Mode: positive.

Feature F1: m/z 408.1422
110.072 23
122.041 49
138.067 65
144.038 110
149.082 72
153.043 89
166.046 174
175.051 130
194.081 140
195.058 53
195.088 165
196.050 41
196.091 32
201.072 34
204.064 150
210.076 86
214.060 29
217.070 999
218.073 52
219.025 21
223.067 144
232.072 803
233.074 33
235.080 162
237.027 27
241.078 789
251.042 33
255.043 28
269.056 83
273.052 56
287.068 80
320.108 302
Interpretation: Small ions: 149.082 C6H13O4+, 138.067 C6H8N3O+. Retention time: 1.9 min.

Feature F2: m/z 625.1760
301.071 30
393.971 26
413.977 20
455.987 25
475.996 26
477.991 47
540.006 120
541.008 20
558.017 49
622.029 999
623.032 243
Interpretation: Ion formula C28H33O16+; adduct and structure open. Some main peaks are unassigned, so the spectrum may be mixed. Retention time: 2.4 min.

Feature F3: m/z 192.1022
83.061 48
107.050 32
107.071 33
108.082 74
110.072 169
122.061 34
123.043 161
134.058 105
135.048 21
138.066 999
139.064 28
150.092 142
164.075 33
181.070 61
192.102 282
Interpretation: Mass differences fit C2H2O to 150.092. Ion formula C11H14NO2+; adduct and structure open. This scan alone may not settle the call. Retention time: 2.6 min.

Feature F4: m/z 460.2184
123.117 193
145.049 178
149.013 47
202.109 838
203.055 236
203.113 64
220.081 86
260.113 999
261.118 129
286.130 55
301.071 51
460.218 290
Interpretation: Best ion formula, uncertain: C21H34NO10+. Retention time: 3.1 min.
Chance of each structure for C21H33NO10 [M+H]+: CC1(C)CC(OC(=O)CCC(=O)O)CC(C)(C)N1CCOC(=O)CCC(=O)OCC(=O)O (in silico), p=0.11; other, p=0.89

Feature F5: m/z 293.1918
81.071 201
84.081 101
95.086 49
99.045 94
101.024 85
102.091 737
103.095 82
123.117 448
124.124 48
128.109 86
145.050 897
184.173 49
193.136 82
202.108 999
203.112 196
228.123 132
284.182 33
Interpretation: Small ions: 123.117 C9H15+, 84.081 C5H10N+. Retention time: 3.2 min.

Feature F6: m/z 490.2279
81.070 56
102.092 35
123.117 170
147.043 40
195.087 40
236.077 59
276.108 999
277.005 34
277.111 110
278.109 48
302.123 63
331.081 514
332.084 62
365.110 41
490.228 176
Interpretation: Small ions: 123.117 C9H15+, 81.070 C6H9+. Retention time: 3.2 min.

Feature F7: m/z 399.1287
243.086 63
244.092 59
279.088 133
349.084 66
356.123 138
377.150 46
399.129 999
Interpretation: Mass differences fit HNCO to 356.123. [M+Na]+ of C17H20N4O6, probably Riboflavin, Cc1cc2nc3c(=O)[nH]c(=O)nc-3n(CC(O)C(O)C(O)CO)c2cc1C. Retention time: 3.3 min.
Chance of each structure for C17H20N4O6 [M+Na]+: Riboflavin, Cc1cc2nc3c(=O)[nH]c(=O)nc-3n(CC(O)C(O)C(O)CO)c2cc1C, p=0.75; Cc1cc(CC(O)C(O)C(O)CO)c2nc3[nH]c(=O)[nH]c(=O)c3nc2c1C, p=0.10; Cc1ccc2c(nc3c(=O)[nH]c(=O)nc-3n2CC(O)C(O)C(O)CO)c1C, p=0.04; other, p=0.11

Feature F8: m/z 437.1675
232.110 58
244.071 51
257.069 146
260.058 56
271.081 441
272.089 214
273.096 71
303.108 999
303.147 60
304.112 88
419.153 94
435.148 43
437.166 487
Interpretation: Candidate ion formulas, none certain: C19H25N4O8+ 0.65. If right, neutral C19H24N4O8, [M+H]+. Retention time: 3.4 min.

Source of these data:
Source given for the study: food metagenome
Acquired on: maXis
Preparation in this study: Standard global foodomics ethanol extraction; C18 reversed-phase UHPLC; Bruker maXis Impact QTOF, positive polarity LC-MS/MS.
Sample metadata: extract: ethanol extraction; beverage category: soda; material: Monster Energy; method: C18 RP-UHPLC, positive mode, Bruker maXis Impact
Dataset: GFOP beverage
Keywords: food, beverage
